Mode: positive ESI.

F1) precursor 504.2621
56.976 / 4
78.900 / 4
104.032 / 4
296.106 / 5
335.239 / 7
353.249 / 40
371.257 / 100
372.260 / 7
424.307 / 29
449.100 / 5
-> Tentative composition C24H42NO8S+. Much of the strong signal is not assigned to this ion. tR 252 s.

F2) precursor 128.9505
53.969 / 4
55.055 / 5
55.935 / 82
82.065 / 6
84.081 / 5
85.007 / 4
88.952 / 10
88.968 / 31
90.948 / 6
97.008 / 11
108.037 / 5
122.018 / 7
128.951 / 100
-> Likely inorganic or metal-containing ion. tR 239 s.

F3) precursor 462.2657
58.007 / 5
81.070 / 7 C6H9+
91.912 / 14
95.085 / 11 C7H11+
107.086 / 7 C8H11+
126.022 / 100 C2H8NO3S+
133.102 / 9 C10H13+
145.101 / 8 C11H13+
157.101 / 10 C12H13+
159.117 / 13 C12H15+
161.133 / 8 C12H17+
168.810 / 7
171.185 / 7
183.117 / 9 C14H15+
185.096 / 6 C13H13O+
199.148 / 11 C15H19+
205.262 / 7
208.064 / 7 C7H14NO4S+
209.133 / 38 C16H17+
213.165 / 12
227.144 / 24
227.180 / 11
319.241 / 45 C24H31+
337.253 / 66 C24H33O+
462.269 / 69 C26H40NO4S+ precursor
-> Tentative composition C26H40NO4S+. tR 249 s.

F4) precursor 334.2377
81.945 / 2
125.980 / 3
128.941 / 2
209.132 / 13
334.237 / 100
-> Ion formula C20H32NO3+; adduct and structure open. A better scan would help confirm this. tR 241 s.

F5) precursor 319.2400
60.915 / 1
67.054 / 1
81.070 / 2 C6H9+
95.085 / 5 C7H11+
105.070 / 2 C8H9+
107.085 / 1
109.101 / 2 C8H13+
121.102 / 2 C9H13+
135.117 / 2 C10H15+
159.117 / 6 C12H15+
175.148 / 2 C13H19+
195.117 / 3 C15H15+
197.132 / 2
209.132 / 41 C16H17+
210.135 / 3
211.147 / 2 C16H19+
223.148 / 10 C17H19+ (loss of C7H12)
237.164 / 6 C18H21+ (loss of C6H10)
249.163 / 3 C19H21+ (loss of C5H10)
263.178 / 5 C20H23+ (loss of C4H8)
277.194 / 2
319.241 / 100 C24H31+ precursor
-> Tentative composition C24H31+. A better scan would help confirm this. tR 257 s.

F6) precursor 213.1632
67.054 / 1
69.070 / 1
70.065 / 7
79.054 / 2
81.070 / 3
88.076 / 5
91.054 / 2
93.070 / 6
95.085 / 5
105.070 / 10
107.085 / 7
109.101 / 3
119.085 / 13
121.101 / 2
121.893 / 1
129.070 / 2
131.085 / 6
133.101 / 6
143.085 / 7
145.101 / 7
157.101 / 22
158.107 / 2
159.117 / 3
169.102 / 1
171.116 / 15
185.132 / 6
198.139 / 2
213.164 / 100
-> Neutral losses: C2H4 to 185.132, C3H6 to 171.116, C4H8 to 157.101, C5H8 to 145.101. Fragments with one fitting formula: 171.116 C13H15+, 159.117 C12H15+, 157.101 C12H13+, 145.101 C11H13+, 143.085 C11H11+, 133.101 C10H13+, 131.085 C10H11+, 129.070 C10H9+, 121.101 C9H13+, 119.085 C9H11+, 109.101 C8H13+, 107.085 C8H11+, 105.070 C8H9+, 95.085 C7H11+, 93.070 C7H9+, 91.054 C7H7+, 81.070 C6H9+, 79.054 C6H7+, 69.070 C5H9+, 67.054 C5H7+. tR 257 s.

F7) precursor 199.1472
74.097 / 36
87.984 / 3
91.054 / 4 C7H7+
100.076 / 13
106.912 / 3
125.002 / 3
143.085 / 22 C11H11+ (loss of C4H8)
157.101 / 26 C12H13+ (loss of C3H6)
158.004 / 3
171.117 / 12 C13H15+ (loss of C2H4)
199.148 / 100 C15H19+ precursor
-> Ion formula C15H19+; adduct and structure open. tR 258 s.

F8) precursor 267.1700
72.081 / 76 C4H10N+ from *CCCCN
115.926 / 6
137.059 / 61 C8H9O2+ from *Cc1ccc(O)c(OC)c1
179.070 / 28 C10H11O3+ from *C(=O)CCc1ccc(O)c(OC)c1
250.143 / 100 C14H20NO3+ (loss of NH3)
267.171 / 62 C14H23N2O3+ precursor
-> Likely COc1cc(CCC(=O)NCCCCN)ccc1O (C14H22N2O3, [M+H]+). Class: Phenols. tR 237 s.
Possible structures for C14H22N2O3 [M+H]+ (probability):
- COc1cc(CCC(=O)NCCCCN)ccc1O: 77%
- something else: 23%

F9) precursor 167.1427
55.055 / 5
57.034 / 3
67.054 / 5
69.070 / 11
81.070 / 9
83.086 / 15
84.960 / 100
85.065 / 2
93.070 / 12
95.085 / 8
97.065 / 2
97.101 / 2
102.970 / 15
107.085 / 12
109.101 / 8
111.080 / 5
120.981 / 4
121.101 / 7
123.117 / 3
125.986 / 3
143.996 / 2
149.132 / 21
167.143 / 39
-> Ion formula C11H19O+; adduct and structure open. tR 265 s.

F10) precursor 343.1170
58.065 / 18
84.913 / 15
125.882 / 17
136.076 / 29
137.059 / 82 C8H9O2+
164.071 / 100
180.102 / 29
201.054 / 65 C12H9O3+
225.139 / 30
233.060 / 34 C16H9O2+
265.086 / 76 C17H13O3+ (loss of C2H6O3)
285.160 / 38
293.079 / 81
307.057 / 16
307.096 / 93 C19H15O4+ (loss of 2 H2O)
325.106 / 75 C19H17O5+ (loss of H2O)
-> Tentative composition C19H19O6+. tR 231 s.

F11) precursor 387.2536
81.070 / 14 C6H9+
83.086 / 13 C6H11+
91.913 / 11
97.065 / 9 C6H9O+
105.070 / 8 C8H9+
107.086 / 8 C8H11+
109.064 / 9 C7H9O+
121.101 / 10 C9H13+
145.100 / 7 C11H13+
149.096 / 11 C10H13O+
155.086 / 14 C12H11+
173.097 / 15 C12H13O+
175.096 / 13 C8H15O4+
183.117 / 15 C14H15+
195.117 / 8 C15H15+
197.133 / 8 C15H17+
209.132 / 28 C16H17+
210.142 / 14
223.148 / 8 C17H19+
228.049 / 11
289.995 / 10
311.201 / 13 C21H27O2+ (loss of C3H8O2)
333.222 / 9 C24H29O+ (loss of 3 H2O)
342.054 / 7
351.233 / 37
369.242 / 100 C24H33O3+ (loss of H2O)
370.249 / 8
387.253 / 37 C24H35O4+ precursor
-> Tentative composition C24H35O4+. A better scan would help confirm this. tR 239 s.
Possible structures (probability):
- 3,12-Dioxo-5beta-chol-14-en-24-oic Acid, CC(CCC(=O)O)C1CC=C2C3CCC4CC(=O)CCC4(C)C3CC(=O)C21C as [M+H]+: 6%
- 1,7-Dioxo-5beta-chol-2-en-24-oic acid, CC(CCC(=O)O)C1CCC2C3C(=O)CC4CC=CC(=O)C4(C)C3CCC12C as [M+H]+: 3%
- 7alpha,12alpha-dihydroxy-3-oxochol-4-en-24-oate, CC(CCC(=O)O)C1CCC2C3C(O)CC4=CC(=O)CCC4(C)C3CC(O)C12C as [M+H-H2O]+: 3%
- something else: 88%

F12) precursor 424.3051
145.101 / 3
159.117 / 3
211.148 / 3
229.159 / 3
317.227 / 3
335.236 / 12 C24H31O+ (loss of H11NO4)
353.247 / 37 C24H33O2+ (loss of H9NO3)
354.251 / 4
371.258 / 100 C24H35O3+ (loss of 2 H2O + NH3)
372.261 / 12
424.307 / 5 C24H42NO5+ precursor
-> Likely 3-Dehydrocholic acid, CC(CCC(=O)O)C1CCC2C3C(O)CC4CC(=O)CCC4(C)C3CC(O)C12C or a close isomer (C24H38O5, [M+NH4]+). Class: Steroids and steroid derivatives. tR 252 s.
Possible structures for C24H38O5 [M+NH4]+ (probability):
- 3-Dehydrocholic acid, CC(CCC(=O)O)C1CCC2C3C(O)CC4CC(=O)CCC4(C)C3CC(O)C12C: 39%
- something else: 61%

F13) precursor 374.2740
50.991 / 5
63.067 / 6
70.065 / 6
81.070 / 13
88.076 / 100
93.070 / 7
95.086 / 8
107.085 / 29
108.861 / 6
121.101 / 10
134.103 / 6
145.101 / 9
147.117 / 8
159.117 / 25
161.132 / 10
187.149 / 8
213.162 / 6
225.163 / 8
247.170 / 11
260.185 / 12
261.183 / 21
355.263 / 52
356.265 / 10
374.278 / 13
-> Fragments with one fitting formula: 161.132 C12H17+, 159.117 C12H15+, 147.117 C11H15+, 145.101 C11H13+, 121.101 C9H13+, 107.085 C8H11+, 95.086 C7H11+, 93.070 C7H9+, 88.076 C4H10NO+, 81.070 C6H9+, 70.065 C4H8N+. tR 237 s.

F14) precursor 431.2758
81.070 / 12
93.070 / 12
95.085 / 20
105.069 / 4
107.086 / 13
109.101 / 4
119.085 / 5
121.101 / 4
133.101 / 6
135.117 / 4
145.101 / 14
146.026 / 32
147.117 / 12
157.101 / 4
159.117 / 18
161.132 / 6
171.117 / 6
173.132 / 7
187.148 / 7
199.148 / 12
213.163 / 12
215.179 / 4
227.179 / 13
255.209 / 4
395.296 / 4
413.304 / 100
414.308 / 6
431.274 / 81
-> Fragments with one fitting formula: 173.132 C13H17+, 171.117 C13H15+, 161.132 C12H17+, 159.117 C12H15+, 147.117 C11H15+, 145.101 C11H13+, 133.101 C10H13+, 107.086 C8H11+, 95.085 C7H11+, 93.070 C7H9+, 81.070 C6H9+. tR 264 s.

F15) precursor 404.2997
58.065 / 2
86.060 / 24
91.912 / 3
104.070 / 100
171.970 / 2
204.160 / 9 C10H22NO3+
333.070 / 2
334.799 / 2
404.300 / 13 C21H42NO6+ precursor
-> Tentative composition C21H42NO6+. Another ion of the same compound would help confirm this. tR 263 s.

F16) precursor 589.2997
72.061 / 5
103.046 / 6
299.138 / 13 C17H19N2O3+
333.184 / 24 C23H25O2+
346.192 / 45 C22H24N3O+
348.206 / 50 C22H26N3O+
392.194 / 23 C20H28N2O6+•
405.201 / 8 C21H29N2O6+
406.214 / 25
421.237 / 12
464.216 / 100 C26H30N3O5+
465.224 / 52 C26H31N3O5+•
466.230 / 9
589.300 / 11 C33H41N4O6+ precursor
-> Likely formula C33H40N4O6 ([M+H]+, ion C33H41N4O6+). Class: Tetrapyrroles and derivatives. tR 260 s.
Possible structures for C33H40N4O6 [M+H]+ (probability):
- CC=C1C(=CC2=NC(=Cc3[nH]c(CC4NC(=O)C(CC)=C4C)c(C)c3CCC(=O)O)C(CCC(=O)O)=C2C)NC(=O)C1C (in silico): 10%
- something else: 90%

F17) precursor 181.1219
56.965 / 10
91.913 / 6
93.070 / 9 C7H9+ (loss of C4H8O2)
107.086 / 11 C8H11+ (loss of C3H6O2)
116.972 / 33
121.101 / 22 C9H13+ (loss of C2H4O2)
135.116 / 38 C10H15+ (loss of CH2O2)
137.060 / 9 C8H9O2+ (loss of C3H8)
138.091 / 6
139.988 / 7
140.068 / 11
140.951 / 11
141.179 / 5
149.059 / 5
154.123 / 5
163.112 / 27 C11H15O+ (loss of H2O)
171.912 / 5
181.122 / 100 C11H17O2+ precursor
-> Ion formula C11H17O2+; adduct and structure open. A better scan would help confirm this. tR 266 s.
Possible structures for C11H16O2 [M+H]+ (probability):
- Dihydroactinidiolide, CC1(C)CCCC2(C)OC(=O)C=C12: 6%
- O=C1CC2CCCC3CCCC32O1: 5%
- 5,6,7a-trimethyl-3,3a,4,7-tetrahydro-1-benzofuran-2-one, CC1=C(C)CC2(C)OC(=O)CC2C1: 3%
- something else: 86%

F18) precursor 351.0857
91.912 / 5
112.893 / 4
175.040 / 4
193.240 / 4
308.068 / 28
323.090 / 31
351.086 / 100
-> Ion formula C20H15O6+; adduct and structure open. tR 230 s.

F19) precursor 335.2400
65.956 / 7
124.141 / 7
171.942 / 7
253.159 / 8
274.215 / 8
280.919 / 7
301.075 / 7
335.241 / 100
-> Tentative composition C20H32NO3+. What was isolated is the M+1 isotope of that ion. tR 238 s.

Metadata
Source: Mus musculus
Instrument: Q Exactive
Time: pre sleep deprivation
Latitude and longitude as deposited: 42.06 N, 87.67 W
Sleep: ad libitum
Extract: methanol-water (1:1)
Method: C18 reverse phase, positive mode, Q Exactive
Material: stool
Strain: C57BL/6N
Treatment: MV
Study: ONR Primary - Stool
Accession: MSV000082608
